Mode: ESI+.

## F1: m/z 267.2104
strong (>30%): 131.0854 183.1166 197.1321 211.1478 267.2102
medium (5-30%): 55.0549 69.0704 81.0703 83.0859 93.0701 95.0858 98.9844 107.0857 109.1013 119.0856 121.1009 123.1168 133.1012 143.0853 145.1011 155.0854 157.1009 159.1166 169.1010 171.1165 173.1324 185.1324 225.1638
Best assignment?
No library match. Formula: undetermined. Fragments with one fitting formula: 173.1324 C13H17+, 171.1165 C13H15+, 169.1010 C13H13+, 159.1166 C12H15+, 157.1009 C12H13+, 155.0854 C12H11+, 145.1011 C11H13+, 143.0853 C11H11+, 133.1012 C10H13+, 131.0854 C10H11+, 123.1168 C9H15+, 121.1009 C9H13+, 119.0856 C9H11+, 109.1013 C8H13+, 107.0857 C8H11+, 95.0858 C7H11+, 93.0701 C7H9+, 83.0859 C6H11+, 81.0703 C6H9+, 69.0704 C5H9+. Observed at 5.5 min.

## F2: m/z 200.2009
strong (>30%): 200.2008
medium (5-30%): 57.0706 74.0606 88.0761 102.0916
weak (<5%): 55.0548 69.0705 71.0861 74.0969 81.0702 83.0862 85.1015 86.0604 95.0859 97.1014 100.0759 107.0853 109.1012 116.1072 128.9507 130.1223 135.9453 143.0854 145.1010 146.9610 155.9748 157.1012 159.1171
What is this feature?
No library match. Formula: undetermined. Fragments with one fitting formula: 116.1072 C6H14NO+, 102.0916 C5H12NO+, 100.0759 C5H10NO+, 88.0761 C4H10NO+, 83.0862 C6H11+, 74.0969 C4H12N+, 74.0606 C3H8NO+, 71.0861 C5H11+, 69.0705 C5H9+. Observed at 5.4 min.

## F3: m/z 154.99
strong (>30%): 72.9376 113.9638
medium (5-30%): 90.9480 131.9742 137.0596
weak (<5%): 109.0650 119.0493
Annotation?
Reads as inorganic or metal-containing ion. Observed at 5.2 min.

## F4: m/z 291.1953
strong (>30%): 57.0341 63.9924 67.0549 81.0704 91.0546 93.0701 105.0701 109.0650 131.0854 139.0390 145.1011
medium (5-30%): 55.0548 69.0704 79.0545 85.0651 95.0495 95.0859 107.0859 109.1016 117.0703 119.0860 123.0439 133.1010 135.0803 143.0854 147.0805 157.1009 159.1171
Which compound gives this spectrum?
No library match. Formula: undetermined. Fragments with one fitting formula: 159.1171 C12H15+, 157.1009 C12H13+, 145.1011 C11H13+, 143.0854 C11H11+, 139.0390 C7H7O3+, 135.0803 C9H11O+, 133.1010 C10H13+, 131.0854 C10H11+, 123.0439 C7H7O2+, 119.0860 C9H11+, 117.0703 C9H9+, 109.1016 C8H13+, 109.0650 C7H9O+, 107.0859 C8H11+, 105.0701 C8H9+, 95.0859 C7H11+, 95.0495 C6H7O+, 93.0701 C7H9+, 91.0546 C7H7+, 85.0651 C5H9O+, 81.0704 C6H9+, 79.0545 C6H7+, 69.0704 C5H9+, 67.0549 C5H7+, 57.0341 C3H5O+, 55.0548 C4H7+. Possible markers: 91.0546 (benzyl or tropylium). Observed at 5.3 min.

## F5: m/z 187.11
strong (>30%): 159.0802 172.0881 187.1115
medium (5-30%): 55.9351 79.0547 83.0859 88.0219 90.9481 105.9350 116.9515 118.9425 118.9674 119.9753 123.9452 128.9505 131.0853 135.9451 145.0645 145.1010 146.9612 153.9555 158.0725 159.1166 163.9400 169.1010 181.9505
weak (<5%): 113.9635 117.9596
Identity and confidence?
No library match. Formula: undetermined. Fragments with one fitting formula: 169.1010 C13H13+, 159.1166 C12H15+, 145.1010 C11H13+, 131.0853 C10H11+, 83.0859 C6H11+, 79.0547 C6H7+. Observed at 5.4 min.

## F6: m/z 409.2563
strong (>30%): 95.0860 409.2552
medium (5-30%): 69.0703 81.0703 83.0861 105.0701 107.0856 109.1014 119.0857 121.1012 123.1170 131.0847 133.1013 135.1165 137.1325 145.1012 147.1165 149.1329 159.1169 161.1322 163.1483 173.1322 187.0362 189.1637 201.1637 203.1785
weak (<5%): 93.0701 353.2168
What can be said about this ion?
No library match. Formula: undetermined. Fragments with one fitting formula: 173.1322 C13H17+, 163.1483 C12H19+, 161.1322 C12H17+, 159.1169 C12H15+, 149.1329 C11H17+, 147.1165 C11H15+, 145.1012 C11H13+, 137.1325 C10H17+, 135.1165 C10H15+, 133.1013 C10H13+, 123.1170 C9H15+, 121.1012 C9H13+, 119.0857 C9H11+, 109.1014 C8H13+, 107.0856 C8H11+, 105.0701 C8H9+, 95.0860 C7H11+, 93.0701 C7H9+, 83.0861 C6H11+, 81.0703 C6H9+, 69.0703 C5H9+. Observed at 5.2 min.

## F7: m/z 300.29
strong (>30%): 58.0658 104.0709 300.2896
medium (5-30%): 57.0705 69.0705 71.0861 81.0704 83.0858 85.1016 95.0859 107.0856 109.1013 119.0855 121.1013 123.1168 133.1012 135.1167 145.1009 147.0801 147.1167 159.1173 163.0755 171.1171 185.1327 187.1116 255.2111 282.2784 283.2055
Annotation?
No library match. Formula: undetermined. Fragments with one fitting formula: 104.0709 C4H10NO2+, 95.0859 C7H11+, 85.1016 C6H13+, 83.0858 C6H11+, 81.0704 C6H9+, 71.0861 C5H11+, 69.0705 C5H9+, 57.0705 C4H9+. Observed at 5.3 min.

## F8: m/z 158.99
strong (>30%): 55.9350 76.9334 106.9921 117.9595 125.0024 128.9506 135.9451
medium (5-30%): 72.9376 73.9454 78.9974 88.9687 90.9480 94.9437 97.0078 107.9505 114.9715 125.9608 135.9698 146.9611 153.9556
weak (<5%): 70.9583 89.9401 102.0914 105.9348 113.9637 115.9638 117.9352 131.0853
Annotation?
Reads as inorganic or metal-containing ion. Observed at 5.3 min.

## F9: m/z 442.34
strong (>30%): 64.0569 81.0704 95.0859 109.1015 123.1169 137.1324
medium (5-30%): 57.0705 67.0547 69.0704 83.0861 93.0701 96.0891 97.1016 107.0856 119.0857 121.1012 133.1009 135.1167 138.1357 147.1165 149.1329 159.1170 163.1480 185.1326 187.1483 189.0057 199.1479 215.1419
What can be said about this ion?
C29H45O3+; most likely C29H44O3 as [M+H]+. No structure assigned. What was isolated is the M+1 isotope of that ion. Observed at 5.2 min.

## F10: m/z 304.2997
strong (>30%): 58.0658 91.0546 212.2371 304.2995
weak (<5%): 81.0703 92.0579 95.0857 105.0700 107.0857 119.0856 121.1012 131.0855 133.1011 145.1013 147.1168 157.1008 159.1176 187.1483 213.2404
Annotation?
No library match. Formula: undetermined. Fragments with one fitting formula: 91.0546 C7H7+, 58.0658 C3H8N+. Possible markers: 91.0546 (benzyl or tropylium). Observed at 5.3 min.

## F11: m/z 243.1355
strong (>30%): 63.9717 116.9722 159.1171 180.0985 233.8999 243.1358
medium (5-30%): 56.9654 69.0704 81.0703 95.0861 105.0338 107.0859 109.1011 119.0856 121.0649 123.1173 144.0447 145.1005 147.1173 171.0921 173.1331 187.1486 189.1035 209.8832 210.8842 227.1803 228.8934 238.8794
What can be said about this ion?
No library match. Formula: undetermined. Fragments with one fitting formula: 173.1331 C13H17+, 171.0921 C11H11N2+, 159.1171 C12H15+, 147.1173 C11H15+, 123.1173 C9H15+, 121.0649 C8H9O+, 119.0856 C9H11+, 109.1011 C8H13+, 107.0859 C8H11+, 95.0861 C7H11+, 81.0703 C6H9+, 69.0704 C5H9+. Observed at 5.4 min.

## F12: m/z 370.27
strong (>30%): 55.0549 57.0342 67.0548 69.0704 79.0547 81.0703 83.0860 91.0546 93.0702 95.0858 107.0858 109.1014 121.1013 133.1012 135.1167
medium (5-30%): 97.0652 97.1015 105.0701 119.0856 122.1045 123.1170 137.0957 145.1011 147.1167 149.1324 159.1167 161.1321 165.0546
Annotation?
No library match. Formula: undetermined. Fragments with one fitting formula: 161.1321 C12H17+, 159.1167 C12H15+, 149.1324 C11H17+, 147.1167 C11H15+, 145.1011 C11H13+, 135.1167 C10H15+, 133.1012 C10H13+, 123.1170 C9H15+, 121.1013 C9H13+, 119.0856 C9H11+, 109.1014 C8H13+, 107.0858 C8H11+, 105.0701 C8H9+, 97.1015 C7H13+, 97.0652 C6H9O+, 95.0858 C7H11+, 93.0702 C7H9+, 91.0546 C7H7+, 83.0860 C6H11+, 81.0703 C6H9+, 79.0547 C6H7+, 69.0704 C5H9+, 67.0548 C5H7+. Possible markers: 91.0546 (benzyl or tropylium). Observed at 5.2 min.

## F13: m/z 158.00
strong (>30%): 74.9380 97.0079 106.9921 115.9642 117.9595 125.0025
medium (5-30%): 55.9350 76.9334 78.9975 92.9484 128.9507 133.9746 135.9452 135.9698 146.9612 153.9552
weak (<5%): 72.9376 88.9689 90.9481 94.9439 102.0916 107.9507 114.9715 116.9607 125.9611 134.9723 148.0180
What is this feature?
Reads as inorganic or metal-containing ion. This scan alone may not settle the call. Observed at 5.3 min.

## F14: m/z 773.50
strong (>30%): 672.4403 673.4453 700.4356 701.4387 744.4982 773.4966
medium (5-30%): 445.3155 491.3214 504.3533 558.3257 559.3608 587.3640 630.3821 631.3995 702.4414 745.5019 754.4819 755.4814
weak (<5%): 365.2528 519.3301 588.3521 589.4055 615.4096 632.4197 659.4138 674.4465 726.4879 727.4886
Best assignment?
Tentatively Comptonellin A, C=CC(C)CC1NC(=O)C(CC(C)C)N(C)C(=O)C(C)N(C)C(=O)C(C(C)CC)NC(=O)C(C(O)C(C)C)NC(=O)C(C)N(C)C(=O)C(C)N(C)C1=O or a related isomer (C38H67N7O8, [M+Na]+). What was isolated is the M+1 isotope of that ion. Observed at 5.5 min.

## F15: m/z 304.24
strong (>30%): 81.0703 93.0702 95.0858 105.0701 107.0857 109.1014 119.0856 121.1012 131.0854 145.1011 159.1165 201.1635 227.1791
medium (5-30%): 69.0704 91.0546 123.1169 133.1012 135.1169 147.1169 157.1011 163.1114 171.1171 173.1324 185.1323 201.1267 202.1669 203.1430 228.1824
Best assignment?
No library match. Formula: undetermined. Fragments with one fitting formula: 173.1324 C13H17+, 171.1171 C13H15+, 159.1165 C12H15+, 157.1011 C12H13+, 147.1169 C11H15+, 145.1011 C11H13+, 135.1169 C10H15+, 133.1012 C10H13+, 131.0854 C10H11+, 123.1169 C9H15+, 121.1012 C9H13+, 119.0856 C9H11+, 109.1014 C8H13+, 107.0857 C8H11+, 105.0701 C8H9+, 95.0858 C7H11+, 93.0702 C7H9+, 91.0546 C7H7+, 81.0703 C6H9+, 69.0704 C5H9+. Possible markers: 91.0546 (benzyl or tropylium). Observed at 5.4 min.

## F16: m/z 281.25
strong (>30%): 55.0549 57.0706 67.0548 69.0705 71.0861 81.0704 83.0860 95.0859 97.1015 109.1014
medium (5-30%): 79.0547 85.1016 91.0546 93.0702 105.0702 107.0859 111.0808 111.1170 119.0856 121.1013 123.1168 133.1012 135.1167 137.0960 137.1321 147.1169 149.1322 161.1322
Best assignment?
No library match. Formula: undetermined. Fragments with one fitting formula: 81.0704 C6H9+, 79.0547 C6H7+, 71.0861 C5H11+, 69.0705 C5H9+, 67.0548 C5H7+. Observed at 5.4 min.

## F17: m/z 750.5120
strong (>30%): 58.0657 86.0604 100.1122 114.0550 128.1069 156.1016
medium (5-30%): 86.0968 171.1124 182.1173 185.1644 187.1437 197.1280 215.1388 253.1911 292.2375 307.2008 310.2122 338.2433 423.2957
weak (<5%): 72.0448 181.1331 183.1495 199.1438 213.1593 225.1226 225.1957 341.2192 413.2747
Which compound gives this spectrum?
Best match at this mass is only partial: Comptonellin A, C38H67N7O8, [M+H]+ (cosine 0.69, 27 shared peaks). Formula: undetermined. Fragments with one fitting formula: 128.1069 C7H14NO+, 114.0550 C5H8NO2+, 100.1122 C6H14N+, 86.0968 C5H12N+, 86.0604 C4H8NO+, 58.0657 C3H8N+. Observed at 5.5 min.

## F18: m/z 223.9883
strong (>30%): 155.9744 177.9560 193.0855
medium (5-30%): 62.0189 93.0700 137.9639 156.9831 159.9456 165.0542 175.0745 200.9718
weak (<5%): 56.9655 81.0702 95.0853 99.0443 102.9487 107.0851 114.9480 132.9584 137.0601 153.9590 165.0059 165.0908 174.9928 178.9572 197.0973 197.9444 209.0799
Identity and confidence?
Reads as inorganic or metal-containing ion. Observed at 5.3 min.

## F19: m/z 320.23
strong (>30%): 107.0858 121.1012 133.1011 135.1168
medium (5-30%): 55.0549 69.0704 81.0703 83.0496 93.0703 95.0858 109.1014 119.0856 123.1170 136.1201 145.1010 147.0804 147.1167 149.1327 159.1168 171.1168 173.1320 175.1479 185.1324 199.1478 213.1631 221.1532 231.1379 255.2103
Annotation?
Ion formula C20H31O3+; adduct and structure open. What was isolated is the M+1 isotope of that ion. Observed at 5.3 min.

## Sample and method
Species: Euphorbiaceae
MS platform: Q-Exactive Plus
Preparation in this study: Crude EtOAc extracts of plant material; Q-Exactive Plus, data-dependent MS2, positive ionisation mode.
Material: plant crude extract
Extract: ethyl acetate
Setting: New Caledonia
Method: Q-Exactive Plus, ddMS2, positive mode
Title: New Caledonian Euphorbiaceae part1
